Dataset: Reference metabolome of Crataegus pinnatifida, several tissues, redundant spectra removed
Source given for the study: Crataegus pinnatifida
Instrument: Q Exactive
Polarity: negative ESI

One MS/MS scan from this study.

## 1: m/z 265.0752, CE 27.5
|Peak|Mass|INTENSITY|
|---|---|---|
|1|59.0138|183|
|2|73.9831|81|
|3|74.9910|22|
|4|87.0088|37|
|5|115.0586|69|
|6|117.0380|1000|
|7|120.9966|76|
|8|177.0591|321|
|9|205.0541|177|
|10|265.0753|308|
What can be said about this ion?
Losses from the precursor: C2H4O2 to 205.0541. Formula candidates: C10H17O6S-, score 0.74. If right, neutral C10H18O6S, [M-H]-. Under C10H17O6S-: fragments: 205.0541 C8H13O4S-, 177.0591 C7H13O3S-, 120.9966 C3H5O3S-, 117.0380 C5H9OS-, 115.0586 C6H11S-, 59.0138 C2H3O2-.
